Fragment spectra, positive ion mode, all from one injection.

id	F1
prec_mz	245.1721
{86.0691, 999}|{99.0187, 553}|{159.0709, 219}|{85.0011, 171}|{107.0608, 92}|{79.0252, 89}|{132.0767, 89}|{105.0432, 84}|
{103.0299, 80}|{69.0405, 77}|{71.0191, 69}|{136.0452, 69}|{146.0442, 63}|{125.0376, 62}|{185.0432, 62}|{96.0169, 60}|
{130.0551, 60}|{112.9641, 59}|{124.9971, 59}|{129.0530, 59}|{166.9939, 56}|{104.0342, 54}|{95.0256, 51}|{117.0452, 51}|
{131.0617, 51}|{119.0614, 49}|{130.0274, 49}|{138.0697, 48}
By mass alone: 107.0608 C6H7N2+. No confident formula. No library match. Elutes at 2.3 min.

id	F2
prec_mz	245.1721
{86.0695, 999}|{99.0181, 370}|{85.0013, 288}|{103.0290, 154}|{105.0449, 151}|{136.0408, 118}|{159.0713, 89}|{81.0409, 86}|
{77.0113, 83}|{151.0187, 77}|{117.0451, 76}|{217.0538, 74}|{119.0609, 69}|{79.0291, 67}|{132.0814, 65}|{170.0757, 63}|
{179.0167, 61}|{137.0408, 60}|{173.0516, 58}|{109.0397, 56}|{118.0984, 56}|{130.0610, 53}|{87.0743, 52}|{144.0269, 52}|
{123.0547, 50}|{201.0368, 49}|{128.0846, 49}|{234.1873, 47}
By mass alone: 118.0984 C4H12N3O+, 79.0291 C4H3N2+. No confident formula. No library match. Elutes at 2.3 min.

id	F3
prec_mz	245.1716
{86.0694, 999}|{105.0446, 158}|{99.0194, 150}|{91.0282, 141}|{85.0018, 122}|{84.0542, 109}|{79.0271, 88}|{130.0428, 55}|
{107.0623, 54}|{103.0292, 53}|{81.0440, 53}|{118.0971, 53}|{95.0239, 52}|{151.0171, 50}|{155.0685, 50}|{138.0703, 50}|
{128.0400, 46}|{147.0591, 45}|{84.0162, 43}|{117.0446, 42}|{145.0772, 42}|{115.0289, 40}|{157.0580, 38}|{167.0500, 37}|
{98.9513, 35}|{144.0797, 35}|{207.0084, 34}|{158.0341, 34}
By mass alone: 118.0971 C4H12N3O+, 81.0440 C4H5N2+. No confident formula. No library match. Elutes at 2.3 min.

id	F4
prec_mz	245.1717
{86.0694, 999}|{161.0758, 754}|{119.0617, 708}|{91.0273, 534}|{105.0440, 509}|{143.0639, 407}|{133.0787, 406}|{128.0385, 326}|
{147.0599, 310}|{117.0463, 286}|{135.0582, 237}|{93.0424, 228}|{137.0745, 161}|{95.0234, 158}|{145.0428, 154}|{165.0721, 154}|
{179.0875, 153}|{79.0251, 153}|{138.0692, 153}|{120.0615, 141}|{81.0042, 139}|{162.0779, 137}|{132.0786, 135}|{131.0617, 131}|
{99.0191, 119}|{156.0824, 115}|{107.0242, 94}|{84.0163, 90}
No confident formula. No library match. Elutes at 2.5 min.

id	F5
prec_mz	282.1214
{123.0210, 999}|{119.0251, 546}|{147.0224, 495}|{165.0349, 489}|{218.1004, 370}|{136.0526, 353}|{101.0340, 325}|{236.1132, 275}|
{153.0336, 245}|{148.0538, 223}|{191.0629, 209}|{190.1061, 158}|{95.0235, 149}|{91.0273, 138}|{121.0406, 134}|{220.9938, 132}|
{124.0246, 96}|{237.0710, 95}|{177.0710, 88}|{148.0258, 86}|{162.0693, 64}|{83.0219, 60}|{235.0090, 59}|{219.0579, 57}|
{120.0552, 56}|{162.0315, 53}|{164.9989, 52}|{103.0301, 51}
By mass alone: 120.0552 C6H6N3+, 101.0340 C3H5N2O2+, 95.0235 C4H3N2O+. No confident formula. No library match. Elutes at 2.5 min.

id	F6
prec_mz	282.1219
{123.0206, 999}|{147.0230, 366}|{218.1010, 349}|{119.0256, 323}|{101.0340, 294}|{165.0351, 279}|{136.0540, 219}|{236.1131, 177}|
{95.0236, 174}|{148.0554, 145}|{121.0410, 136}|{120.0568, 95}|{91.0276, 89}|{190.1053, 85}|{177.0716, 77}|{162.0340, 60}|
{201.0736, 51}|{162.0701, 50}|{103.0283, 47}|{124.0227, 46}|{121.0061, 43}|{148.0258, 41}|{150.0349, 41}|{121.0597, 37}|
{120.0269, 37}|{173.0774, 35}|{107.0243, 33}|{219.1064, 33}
By mass alone: 101.0340 C3H5N2O2+, 95.0236 C4H3N2O+. No confident formula. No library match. Elutes at 2.6 min.

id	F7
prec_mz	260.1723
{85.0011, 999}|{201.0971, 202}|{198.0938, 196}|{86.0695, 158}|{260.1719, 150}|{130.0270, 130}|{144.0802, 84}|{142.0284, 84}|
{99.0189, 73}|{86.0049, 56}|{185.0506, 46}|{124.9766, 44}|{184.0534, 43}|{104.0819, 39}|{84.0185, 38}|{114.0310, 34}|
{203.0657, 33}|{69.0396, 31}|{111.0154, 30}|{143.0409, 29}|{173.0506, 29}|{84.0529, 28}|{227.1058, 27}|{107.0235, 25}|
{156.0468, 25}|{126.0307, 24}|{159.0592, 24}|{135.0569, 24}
Losses from the precursor: C3H9N to 201.0971. By mass alone: 99.0189 C3H3N2O2+. No confident formula. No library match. Elutes at 2.7 min.

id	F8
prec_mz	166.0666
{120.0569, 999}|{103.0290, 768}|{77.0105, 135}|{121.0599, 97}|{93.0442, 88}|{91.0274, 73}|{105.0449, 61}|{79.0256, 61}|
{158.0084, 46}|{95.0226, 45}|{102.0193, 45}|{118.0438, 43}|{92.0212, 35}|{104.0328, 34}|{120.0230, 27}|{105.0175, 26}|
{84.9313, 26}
No confident formula. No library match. Elutes at 2.7 min.

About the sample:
Sample origin: Polyozellus atrolazulins
Acquired on: impact HD
Sample: setting: wild collected, mushroom festival, rural; material: mushroom fruiting body tissue; extract: methanol
Study: Mount Pisgah Mushrooms 2019 Samples
MassIVE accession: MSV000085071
